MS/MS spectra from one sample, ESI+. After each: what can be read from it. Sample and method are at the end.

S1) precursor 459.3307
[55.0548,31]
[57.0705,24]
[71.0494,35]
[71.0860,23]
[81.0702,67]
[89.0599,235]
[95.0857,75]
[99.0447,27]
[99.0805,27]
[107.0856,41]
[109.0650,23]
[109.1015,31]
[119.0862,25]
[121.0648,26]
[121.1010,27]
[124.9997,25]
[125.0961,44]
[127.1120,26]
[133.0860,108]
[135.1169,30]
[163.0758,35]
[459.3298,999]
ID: Candidate ion formulas, none certain: C25H47O7+ 0.76. The first would be C25H46O7 as [M+H]+. Under C25H47O7+: main product ions: 163.0758 C10H11O2+, 135.1169 C10H15+, 127.1120 C8H15O+, 125.0961 C8H13O+, 121.1010 C9H13+, 121.0648 C8H9O+, 119.0862 C9H11+, 109.1015 C8H13+, 109.0650 C7H9O+, 107.0856 C8H11+, 99.0805 C6H11O+, 99.0447 C5H7O2+, 95.0857 C7H11+, 81.0702 C6H9+, 71.0860 C5H11+, 71.0494 C4H7O+, 57.0705 C4H9+, 55.0548 C4H7+. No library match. Observed at 5.2 min.

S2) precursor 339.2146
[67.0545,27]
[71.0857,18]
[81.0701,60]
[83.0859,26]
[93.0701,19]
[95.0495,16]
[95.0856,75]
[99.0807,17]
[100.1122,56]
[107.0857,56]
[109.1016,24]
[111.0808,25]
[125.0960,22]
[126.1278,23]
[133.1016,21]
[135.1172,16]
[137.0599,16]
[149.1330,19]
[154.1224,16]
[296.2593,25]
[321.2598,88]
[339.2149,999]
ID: Low-mass fragments fit 149.1330 C11H17+, 135.1172 C10H15+, 133.1016 C10H13+, 126.1278 C8H16N+, 111.0808 C7H11O+, 109.1016 C8H13+, 107.0857 C8H11+, 100.1122 C6H14N+, 99.0807 C6H11O+, 95.0856 C7H11+, 95.0495 C6H7O+, 93.0701 C7H9+, 83.0859 C6H11+, 81.0701 C6H9+, 71.0857 C5H11+, 67.0545 C5H7+. No confident formula. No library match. Observed at 5.3 min.

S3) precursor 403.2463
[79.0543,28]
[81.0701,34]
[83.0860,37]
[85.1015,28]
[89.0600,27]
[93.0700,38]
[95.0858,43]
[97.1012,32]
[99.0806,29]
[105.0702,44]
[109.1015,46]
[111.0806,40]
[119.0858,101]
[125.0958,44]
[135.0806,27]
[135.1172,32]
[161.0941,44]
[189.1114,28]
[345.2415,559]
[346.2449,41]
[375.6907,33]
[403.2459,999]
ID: Best ion formula, uncertain: C22H36NaO5+. A better scan would help confirm this. Observed at 5.4 min.
Peak assignments: 79.0543 C6H7+ | 81.0701 C6H9+ | 83.0860 C6H11+ | 85.1015 C6H13+ | 93.0700 C7H9+ | 95.0858 C7H11+ | 97.1012 C7H13+ | 99.0806 C6H11O+ | 105.0702 C8H9+ | 109.1015 C8H13+ | 111.0806 C7H11O+ | 119.0858 C9H11+ | 125.0958 C8H13O+ | 135.0806 C9H11O+ | 135.1172 C10H15+ | 161.0941 C9H14NaO+ | 403.2459 C22H36NaO5+ precursor

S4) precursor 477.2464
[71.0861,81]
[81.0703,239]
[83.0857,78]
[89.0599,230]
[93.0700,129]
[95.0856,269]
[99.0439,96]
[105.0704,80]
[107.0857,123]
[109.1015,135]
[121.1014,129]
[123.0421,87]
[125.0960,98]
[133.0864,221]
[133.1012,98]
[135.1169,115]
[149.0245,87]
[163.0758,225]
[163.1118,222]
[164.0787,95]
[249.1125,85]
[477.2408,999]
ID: Low-mass fragments fit 135.1169 C10H15+, 133.1012 C10H13+, 133.0864 C6H13O3+, 121.1014 C9H13+, 109.1015 C8H13+, 107.0857 C8H11+, 105.0704 C8H9+, 95.0856 C7H11+, 93.0700 C7H9+, 89.0599 C4H9O2+, 83.0857 C6H11+, 81.0703 C6H9+, 71.0861 C5H11+. Commonly read as 133.0864 (polyethylene glycol unit), 89.0599 (polyethylene glycol unit), though other structures fit. Candidate ion formulas, none certain: C24H38NaO8+ 0.14. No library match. Observed at 5.5 min.

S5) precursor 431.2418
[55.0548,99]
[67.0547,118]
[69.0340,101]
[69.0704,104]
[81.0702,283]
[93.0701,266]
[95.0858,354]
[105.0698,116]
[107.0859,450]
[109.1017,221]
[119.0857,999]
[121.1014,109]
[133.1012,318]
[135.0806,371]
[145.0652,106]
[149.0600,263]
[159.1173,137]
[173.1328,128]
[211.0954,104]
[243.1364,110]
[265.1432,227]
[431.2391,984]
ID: Ion C23H36NaO6+, likely [M+Na]+ of C23H36O6; structure open. A better scan would help confirm this. Observed at 5.5 min.
Peak assignments: 55.0548 C4H7+ | 67.0547 C5H7+ | 69.0340 C4H5O+ | 69.0704 C5H9+ | 81.0702 C6H9+ | 93.0701 C7H9+ | 95.0858 C7H11+ | 105.0698 C8H9+ | 107.0859 C8H11+ | 109.1017 C8H13+ | 119.0857 C9H11+ | 121.1014 C9H13+ | 133.1012 C10H13+ | 135.0806 C9H11O+ | 145.0652 C10H9O+ | 149.0600 C9H9O2+ | 159.1173 C12H15+ | 173.1328 C13H17+ | 211.0954 C9H16NaO4+ | 243.1364 C14H20NaO2+ | 265.1432 C15H21O4+ | 431.2391 C23H36NaO6+ precursor

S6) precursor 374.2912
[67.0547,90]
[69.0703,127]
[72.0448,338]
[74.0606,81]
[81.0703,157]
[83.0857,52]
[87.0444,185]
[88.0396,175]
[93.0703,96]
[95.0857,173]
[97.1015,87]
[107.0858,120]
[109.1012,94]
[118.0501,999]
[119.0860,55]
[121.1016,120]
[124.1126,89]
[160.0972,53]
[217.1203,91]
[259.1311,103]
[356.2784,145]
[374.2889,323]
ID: Candidate ion formulas, none certain: C20H40NO5+ 0.87. The first would be C20H39NO5 as [M+H]+. Under C20H40NO5+: fragments: 160.0972 C7H14NO3+, 124.1126 C8H14N+, 121.1016 C9H13+, 119.0860 C9H11+, 118.0501 C4H8NO3+, 109.1012 C8H13+, 107.0858 C8H11+, 97.1015 C7H13+, 95.0857 C7H11+, 93.0703 C7H9+, 88.0396 C3H6NO2+, 87.0444 C4H7O2+, 83.0857 C6H11+, 81.0703 C6H9+, 74.0606 C3H8NO+, 72.0448 C3H6NO+, 69.0703 C5H9+, 67.0547 C5H7+. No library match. Observed at 5.6 min.

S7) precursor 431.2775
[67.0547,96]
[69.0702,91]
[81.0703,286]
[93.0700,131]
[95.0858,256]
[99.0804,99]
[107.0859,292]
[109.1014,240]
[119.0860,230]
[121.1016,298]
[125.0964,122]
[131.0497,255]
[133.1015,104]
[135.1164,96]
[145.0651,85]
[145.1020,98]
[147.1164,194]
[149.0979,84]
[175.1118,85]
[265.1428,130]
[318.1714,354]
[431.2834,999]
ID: Low-mass fragments fit 147.1164 C11H15+, 145.1020 C11H13+, 135.1164 C10H15+, 133.1015 C10H13+, 125.0964 C8H13O+, 121.1016 C9H13+, 119.0860 C9H11+, 109.1014 C8H13+, 107.0859 C8H11+, 95.0858 C7H11+, 93.0700 C7H9+, 81.0703 C6H9+, 69.0702 C5H9+, 67.0547 C5H7+. No confident formula. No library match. Observed at 5.7 min.

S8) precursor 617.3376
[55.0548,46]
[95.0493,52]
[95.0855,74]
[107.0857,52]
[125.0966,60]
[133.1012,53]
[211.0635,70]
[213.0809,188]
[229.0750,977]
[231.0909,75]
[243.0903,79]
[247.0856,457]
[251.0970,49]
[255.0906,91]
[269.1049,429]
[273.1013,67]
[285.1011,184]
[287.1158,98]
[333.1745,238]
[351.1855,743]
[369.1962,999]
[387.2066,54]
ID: Low-mass fragments fit 133.1012 C10H13+, 125.0966 C8H13O+, 107.0857 C8H11+, 95.0855 C7H11+, 95.0493 C6H7O+. No confident formula. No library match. Observed at 5.7 min.

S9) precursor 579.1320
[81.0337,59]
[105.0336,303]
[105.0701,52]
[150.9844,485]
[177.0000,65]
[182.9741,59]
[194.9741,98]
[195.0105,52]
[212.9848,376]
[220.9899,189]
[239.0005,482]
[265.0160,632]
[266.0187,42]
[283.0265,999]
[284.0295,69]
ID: Candidate ion formulas, none certain: C30H27O10S+ 0.50. The first would be C30H26O10S as [M+H]+. Under C30H27O10S+: peaks explained: 283.0265 C12H11O6S+, 265.0160 C12H9O5S+, 239.0005 C10H7O5S+, 212.9848 C8H5O5S+, 195.0105 C9H7O3S+, 177.0000 C9H5O2S+, 105.0701 C8H9+, 105.0336 C7H5O+, 81.0337 C5H5O+. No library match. Observed at 5.8 min.

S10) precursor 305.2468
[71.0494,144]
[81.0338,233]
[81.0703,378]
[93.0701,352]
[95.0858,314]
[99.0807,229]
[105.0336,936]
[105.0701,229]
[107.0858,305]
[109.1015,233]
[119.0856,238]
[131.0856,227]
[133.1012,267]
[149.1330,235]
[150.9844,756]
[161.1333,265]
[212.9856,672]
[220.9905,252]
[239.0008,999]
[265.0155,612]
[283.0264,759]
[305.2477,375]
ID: Low-mass fragments fit 161.1333 C12H17+, 149.1330 C11H17+, 133.1012 C10H13+, 131.0856 C10H11+, 119.0856 C9H11+, 109.1015 C8H13+, 107.0858 C8H11+, 105.0701 C8H9+, 99.0807 C6H11O+, 95.0858 C7H11+, 93.0701 C7H9+, 81.0703 C6H9+, 81.0338 C5H5O+, 71.0494 C4H7O+. No confident formula. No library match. Observed at 5.9 min.

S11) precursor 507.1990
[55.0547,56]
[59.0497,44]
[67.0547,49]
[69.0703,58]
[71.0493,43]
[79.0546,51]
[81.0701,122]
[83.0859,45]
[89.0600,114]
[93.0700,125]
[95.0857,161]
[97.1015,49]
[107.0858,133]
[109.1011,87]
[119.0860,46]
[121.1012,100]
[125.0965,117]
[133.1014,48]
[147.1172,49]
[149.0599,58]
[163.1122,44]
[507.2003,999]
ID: Low-mass fragments fit 163.1122 C11H15O+, 147.1172 C11H15+, 133.1014 C10H13+, 125.0965 C8H13O+, 121.1012 C9H13+, 119.0860 C9H11+, 109.1011 C8H13+, 107.0858 C8H11+, 97.1015 C7H13+, 95.0857 C7H11+, 93.0700 C7H9+, 89.0600 C4H9O2+, 83.0859 C6H11+, 81.0701 C6H9+, 79.0546 C6H7+, 71.0493 C4H7O+, 69.0703 C5H9+, 67.0547 C5H7+, 59.0497 C3H7O+, 55.0547 C4H7+. Commonly read as 89.0600 (polyethylene glycol unit), though other structures fit. No confident formula. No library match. Observed at 6.0 min.

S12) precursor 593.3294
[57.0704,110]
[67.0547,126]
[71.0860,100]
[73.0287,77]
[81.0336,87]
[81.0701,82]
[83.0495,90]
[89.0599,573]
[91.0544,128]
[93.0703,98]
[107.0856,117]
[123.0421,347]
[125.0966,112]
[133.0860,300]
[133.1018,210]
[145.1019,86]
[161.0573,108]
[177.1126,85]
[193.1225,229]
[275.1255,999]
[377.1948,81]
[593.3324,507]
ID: Low-mass fragments fit 145.1019 C11H13+, 133.1018 C10H13+, 133.0860 C6H13O3+, 125.0966 C8H13O+, 107.0856 C8H11+, 93.0703 C7H9+, 91.0544 C7H7+, 89.0599 C4H9O2+, 83.0495 C5H7O+, 81.0701 C6H9+, 81.0336 C5H5O+, 73.0287 C3H5O2+, 71.0860 C5H11+, 67.0547 C5H7+, 57.0704 C4H9+. Commonly read as 133.0860 (polyethylene glycol unit), 89.0599 (polyethylene glycol unit), though other structures fit. Candidate ion formulas, none certain: C30H50NaO10+ 0.26. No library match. Observed at 6.1 min.

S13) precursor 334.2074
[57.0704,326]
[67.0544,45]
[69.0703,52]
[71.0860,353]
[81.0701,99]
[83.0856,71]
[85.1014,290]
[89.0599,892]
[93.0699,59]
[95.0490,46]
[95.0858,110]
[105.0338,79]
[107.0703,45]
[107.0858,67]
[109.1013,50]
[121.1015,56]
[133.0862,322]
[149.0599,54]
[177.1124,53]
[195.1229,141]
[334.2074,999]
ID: Low-mass fragments fit 133.0862 C6H13O3+, 121.1015 C9H13+, 109.1013 C8H13+, 107.0858 C8H11+, 107.0703 C4H11O3+, 95.0858 C7H11+, 93.0699 C7H9+, 89.0599 C4H9O2+, 85.1014 C6H13+, 83.0856 C6H11+, 81.0701 C6H9+, 71.0860 C5H11+, 69.0703 C5H9+, 57.0704 C4H9+. Commonly read as 133.0862 (polyethylene glycol unit), 89.0599 (polyethylene glycol unit), though other structures fit. No confident formula. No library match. Observed at 6.2 min.

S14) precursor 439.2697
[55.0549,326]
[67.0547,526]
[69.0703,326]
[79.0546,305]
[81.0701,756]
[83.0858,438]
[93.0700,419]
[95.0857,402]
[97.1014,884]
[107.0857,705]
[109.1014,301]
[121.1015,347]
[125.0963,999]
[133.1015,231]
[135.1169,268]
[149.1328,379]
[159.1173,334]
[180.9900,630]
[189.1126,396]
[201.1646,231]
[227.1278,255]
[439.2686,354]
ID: Best ion formula, uncertain: C24H39O7+. Observed at 6.3 min.
Peak assignments: 55.0549 C4H7+ | 67.0547 C5H7+ | 69.0703 C5H9+ | 79.0546 C6H7+ | 81.0701 C6H9+ | 83.0858 C6H11+ | 93.0700 C7H9+ | 95.0857 C7H11+ | 97.1014 C7H13+ | 107.0857 C8H11+ | 109.1014 C8H13+ | 121.1015 C9H13+ | 125.0963 C8H13O+ | 133.1015 C10H13+ | 135.1169 C10H15+ | 149.1328 C11H17+ | 159.1173 C12H15+ | 189.1126 C9H17O4+ | 201.1646 C15H21+ | 227.1278 C12H19O4+ | 439.2686 C24H39O7+ precursor

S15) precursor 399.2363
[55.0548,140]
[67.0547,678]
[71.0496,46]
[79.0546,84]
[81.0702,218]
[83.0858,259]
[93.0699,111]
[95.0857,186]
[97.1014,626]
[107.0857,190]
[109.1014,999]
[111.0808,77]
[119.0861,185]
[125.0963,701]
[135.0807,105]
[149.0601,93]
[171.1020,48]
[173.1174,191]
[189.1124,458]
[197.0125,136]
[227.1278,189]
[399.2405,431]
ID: Best ion formula, uncertain: C21H35O7+. A better scan would help confirm this. Observed at 6.3 min.
Peak assignments: 55.0548 C4H7+ | 67.0547 C5H7+ | 71.0496 C4H7O+ | 79.0546 C6H7+ | 81.0702 C6H9+ | 83.0858 C6H11+ | 93.0699 C7H9+ | 95.0857 C7H11+ | 97.1014 C7H13+ | 107.0857 C8H11+ | 109.1014 C8H13+ | 111.0808 C7H11O+ | 119.0861 C9H11+ | 125.0963 C8H13O+ | 135.0807 C9H11O+ | 149.0601 C9H9O2+ | 171.1020 C9H15O3+ | 173.1174 C9H17O3+ | 189.1124 C9H17O4+ | 227.1278 C12H19O4+ | 399.2405 C21H35O7+ precursor

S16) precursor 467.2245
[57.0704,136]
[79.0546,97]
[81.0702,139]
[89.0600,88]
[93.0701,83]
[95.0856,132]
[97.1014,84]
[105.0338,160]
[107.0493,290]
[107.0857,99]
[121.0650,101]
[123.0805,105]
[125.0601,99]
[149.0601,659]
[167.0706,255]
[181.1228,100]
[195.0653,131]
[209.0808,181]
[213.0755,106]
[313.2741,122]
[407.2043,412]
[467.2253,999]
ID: Mass differences fit C2H4O2 to 407.2043. Low-mass fragments fit 125.0601 C7H9O2+, 123.0805 C8H11O+, 121.0650 C8H9O+, 107.0857 C8H11+, 107.0493 C7H7O+, 97.1014 C7H13+, 95.0856 C7H11+, 93.0701 C7H9+, 89.0600 C4H9O2+, 81.0702 C6H9+, 79.0546 C6H7+, 57.0704 C4H9+. Candidate ion formulas, none certain: C19H35N2O11+ 0.26. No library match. Observed at 6.4 min.

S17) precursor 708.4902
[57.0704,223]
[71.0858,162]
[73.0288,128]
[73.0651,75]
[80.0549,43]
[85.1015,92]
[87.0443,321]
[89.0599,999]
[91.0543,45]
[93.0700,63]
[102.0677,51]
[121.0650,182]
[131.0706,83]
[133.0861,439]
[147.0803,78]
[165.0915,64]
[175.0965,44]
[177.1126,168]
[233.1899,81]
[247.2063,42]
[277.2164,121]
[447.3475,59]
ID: Tentatively Octoxynol-11, CC(C)(C)CC(C)(C)c1ccc(OCCOCCOCCOCCOCCOCCOCCOCCOCCOCCOCCO)cc1 (C36H66O12, [M+NH4]+). Observed at 6.4 min.
Chance of each structure for C36H66O12 [M+NH4]+: Octoxynol-11, CC(C)(C)CC(C)(C)c1ccc(OCCOCCOCCOCCOCCOCCOCCOCCOCCOCCOCCO)cc1 (0.60) | other (0.40)
Peak assignments: 57.0704 C4H9+ | 71.0858 C5H11+ | 73.0288 C3H5O2+ | 73.0651 C4H9O+ | 85.1015 C6H13+ | 87.0443 C4H7O2+ | 89.0599 C4H9O2+ | 91.0543 C7H7+ | 93.0700 C7H9+ | 121.0650 C8H9O+ | 131.0706 C6H11O3+ | 133.0861 C6H13O3+ | 147.0803 C10H11O+ | 165.0915 C10H13O2+ | 175.0965 C8H15O4+ | 177.1126 C8H17O4+ | 233.1899 C16H25O+ | 247.2063 C17H27O+ | 277.2164 C18H29O2+

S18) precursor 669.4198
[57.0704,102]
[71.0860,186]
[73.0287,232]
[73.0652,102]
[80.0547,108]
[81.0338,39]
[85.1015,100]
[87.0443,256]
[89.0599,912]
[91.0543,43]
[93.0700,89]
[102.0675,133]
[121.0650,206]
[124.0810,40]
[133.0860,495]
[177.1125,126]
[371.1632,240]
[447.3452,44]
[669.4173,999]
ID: Ion C34H62NaO11+, likely [M+Na]+ of C34H62O11; structure open. This ion alone may not settle the call. Observed at 6.4 min.
Peak assignments: 57.0704 C4H9+ | 71.0860 C5H11+ | 73.0287 C3H5O2+ | 73.0652 C4H9O+ | 81.0338 C5H5O+ | 85.1015 C6H13+ | 87.0443 C4H7O2+ | 89.0599 C4H9O2+ | 91.0543 C7H7+ | 93.0700 C7H9+ | 121.0650 C8H9O+ | 133.0860 C6H13O3+ | 177.1125 C8H17O4+ | 447.3452 C26H48NaO4+ | 669.4173 C34H62NaO11+ precursor

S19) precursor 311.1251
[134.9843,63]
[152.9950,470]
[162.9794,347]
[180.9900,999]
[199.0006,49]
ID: Candidate ion formulas, none certain: C12H24O7P+ 0.82. The first would be C12H23O7P as [M+H]+. Under C12H24O7P+: main product ions: 199.0006 C4H8O7P+, 180.9900 C4H6O6P+, 162.9794 C4H4O5P+, 152.9950 C3H6O5P+, 134.9843 C3H4O4P+. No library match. Observed at 7.3 min.

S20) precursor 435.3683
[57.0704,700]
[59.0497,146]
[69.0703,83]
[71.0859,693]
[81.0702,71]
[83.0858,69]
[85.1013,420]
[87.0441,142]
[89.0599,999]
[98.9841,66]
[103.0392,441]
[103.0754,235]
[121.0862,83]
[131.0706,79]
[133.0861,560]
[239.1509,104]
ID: [M+H]+ of C24H50O6; a weak lead is CCCCCCCCCCCCCCOCCOCCOCCOCCOCCO or something close to it. Observed at 7.4 min.
Chance of each structure for C24H50O6 [M+H]+: CCCCCCCCCCCCCCOCCOCCOCCOCCOCCO (0.51) | other (0.49)
Peak assignments: 57.0704 C4H9+ | 59.0497 C3H7O+ | 69.0703 C5H9+ | 71.0859 C5H11+ | 81.0702 C6H9+ | 83.0858 C6H11+ | 85.1013 C6H13+ | 87.0441 C4H7O2+ | 103.0392 C4H7O3+ | 103.0754 C5H11O2+ | 121.0862 C5H13O3+ | 131.0706 C6H11O3+

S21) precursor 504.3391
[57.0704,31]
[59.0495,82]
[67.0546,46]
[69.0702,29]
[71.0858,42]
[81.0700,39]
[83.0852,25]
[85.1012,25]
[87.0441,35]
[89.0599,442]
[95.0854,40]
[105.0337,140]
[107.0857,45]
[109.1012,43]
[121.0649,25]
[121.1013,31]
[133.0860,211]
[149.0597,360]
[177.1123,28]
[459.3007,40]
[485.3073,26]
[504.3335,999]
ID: Low-mass fragments fit 133.0860 C6H13O3+, 121.1013 C9H13+, 121.0649 C8H9O+, 109.1012 C8H13+, 107.0857 C8H11+, 95.0854 C7H11+, 89.0599 C4H9O2+, 87.0441 C4H7O2+, 85.1012 C6H13+, 83.0852 C6H11+, 81.0700 C6H9+, 71.0858 C5H11+, 69.0702 C5H9+, 67.0546 C5H7+, 59.0495 C3H7O+, 57.0704 C4H9+. Commonly read as 133.0860 (polyethylene glycol unit), 89.0599 (polyethylene glycol unit), though other structures fit. No confident formula. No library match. Observed at 7.4 min.

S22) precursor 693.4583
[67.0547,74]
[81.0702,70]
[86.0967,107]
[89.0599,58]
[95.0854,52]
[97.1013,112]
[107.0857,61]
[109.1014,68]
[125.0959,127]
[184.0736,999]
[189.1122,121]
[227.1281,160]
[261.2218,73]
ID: Low-mass fragments fit 109.1014 C8H13+, 107.0857 C8H11+, 97.1013 C7H13+, 95.0854 C7H11+, 89.0599 C4H9O2+, 86.0967 C5H12N+, 81.0702 C6H9+, 67.0547 C5H7+. No confident formula. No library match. Observed at 7.5 min.

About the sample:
Organism: Homo sapiens
Acquired on: Q Exactive
Study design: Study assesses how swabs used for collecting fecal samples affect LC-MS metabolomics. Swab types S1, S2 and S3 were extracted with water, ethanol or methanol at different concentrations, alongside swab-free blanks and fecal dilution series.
Swab type: S2
Extract: 90% ethanol
Method: C18 RP-UHPLC Q Exactive positive
Material: feces
Data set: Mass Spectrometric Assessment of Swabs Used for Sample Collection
Tags: Swab, metabolomics, GNPS, feces
